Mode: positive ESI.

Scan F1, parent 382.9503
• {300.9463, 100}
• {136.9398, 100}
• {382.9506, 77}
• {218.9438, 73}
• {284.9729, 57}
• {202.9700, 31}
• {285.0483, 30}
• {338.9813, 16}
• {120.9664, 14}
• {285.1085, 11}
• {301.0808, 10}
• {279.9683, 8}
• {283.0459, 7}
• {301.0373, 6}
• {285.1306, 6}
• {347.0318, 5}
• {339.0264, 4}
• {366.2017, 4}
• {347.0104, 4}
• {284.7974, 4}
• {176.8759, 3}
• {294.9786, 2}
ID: Likely inorganic or metal-containing ion. tR 26 s.

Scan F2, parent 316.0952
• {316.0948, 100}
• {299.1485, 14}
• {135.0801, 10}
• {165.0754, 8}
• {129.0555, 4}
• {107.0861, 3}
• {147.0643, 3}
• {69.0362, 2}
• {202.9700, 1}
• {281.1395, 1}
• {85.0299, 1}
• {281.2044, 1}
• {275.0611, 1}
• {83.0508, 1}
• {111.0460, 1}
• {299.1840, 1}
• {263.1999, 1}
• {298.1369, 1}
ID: The ion is C18H15NNaO3+. Another ion of the same compound would help confirm this. tR 25 s.

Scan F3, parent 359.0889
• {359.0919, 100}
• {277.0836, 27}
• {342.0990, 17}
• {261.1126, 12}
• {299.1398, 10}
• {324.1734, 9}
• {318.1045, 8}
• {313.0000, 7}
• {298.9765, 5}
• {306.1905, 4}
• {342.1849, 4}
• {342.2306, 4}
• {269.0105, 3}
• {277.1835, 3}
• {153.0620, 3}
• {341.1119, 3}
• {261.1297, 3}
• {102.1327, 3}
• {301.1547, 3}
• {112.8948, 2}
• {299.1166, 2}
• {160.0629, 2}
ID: The ion is C17H20KO6+. Another ion of the same compound would help confirm this. tR 28 s.

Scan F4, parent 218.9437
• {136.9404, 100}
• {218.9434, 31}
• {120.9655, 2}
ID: Likely inorganic or metal-containing ion. A better scan would help confirm this. tR 24 s.

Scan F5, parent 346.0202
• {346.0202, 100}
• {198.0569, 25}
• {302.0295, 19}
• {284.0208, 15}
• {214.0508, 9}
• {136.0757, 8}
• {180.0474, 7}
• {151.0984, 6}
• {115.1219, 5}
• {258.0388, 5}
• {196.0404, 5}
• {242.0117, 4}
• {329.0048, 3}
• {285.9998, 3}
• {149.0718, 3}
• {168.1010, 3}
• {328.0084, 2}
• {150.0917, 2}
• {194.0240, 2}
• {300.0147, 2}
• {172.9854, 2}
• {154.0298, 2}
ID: Likely metal adduct ion. tR 27 s.

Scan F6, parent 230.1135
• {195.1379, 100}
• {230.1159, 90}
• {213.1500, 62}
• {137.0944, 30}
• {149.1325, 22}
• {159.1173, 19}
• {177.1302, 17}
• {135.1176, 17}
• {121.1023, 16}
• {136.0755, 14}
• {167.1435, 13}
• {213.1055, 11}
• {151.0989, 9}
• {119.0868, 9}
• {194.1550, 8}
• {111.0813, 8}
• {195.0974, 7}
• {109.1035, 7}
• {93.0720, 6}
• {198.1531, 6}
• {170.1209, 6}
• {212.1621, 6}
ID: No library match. No confident formula. Small ions: 159.1173 C12H15+, 149.1325 C11H17+. tR 27 s.

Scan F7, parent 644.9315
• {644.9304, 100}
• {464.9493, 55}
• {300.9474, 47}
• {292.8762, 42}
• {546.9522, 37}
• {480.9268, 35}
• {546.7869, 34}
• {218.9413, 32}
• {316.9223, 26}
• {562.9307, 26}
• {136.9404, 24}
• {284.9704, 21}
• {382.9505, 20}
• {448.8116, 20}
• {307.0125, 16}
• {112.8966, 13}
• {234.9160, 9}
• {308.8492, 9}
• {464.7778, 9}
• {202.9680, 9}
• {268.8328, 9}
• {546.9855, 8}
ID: Likely inorganic or metal-containing ion. tR 24 s.

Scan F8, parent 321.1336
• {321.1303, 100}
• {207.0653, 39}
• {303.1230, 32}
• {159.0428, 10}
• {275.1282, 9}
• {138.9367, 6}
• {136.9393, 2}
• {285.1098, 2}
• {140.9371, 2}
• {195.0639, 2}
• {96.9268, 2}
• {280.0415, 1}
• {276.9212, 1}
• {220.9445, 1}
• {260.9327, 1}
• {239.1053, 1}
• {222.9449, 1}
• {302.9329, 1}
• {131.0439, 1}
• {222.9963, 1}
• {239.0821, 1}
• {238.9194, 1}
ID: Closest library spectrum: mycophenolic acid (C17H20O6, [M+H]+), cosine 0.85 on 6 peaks; too weak to name it. No confident formula. Precursor loses H2O to 303.1230, CH2O2 to 275.1282. tR 25 s.

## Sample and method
Run type: pooled QC
Method: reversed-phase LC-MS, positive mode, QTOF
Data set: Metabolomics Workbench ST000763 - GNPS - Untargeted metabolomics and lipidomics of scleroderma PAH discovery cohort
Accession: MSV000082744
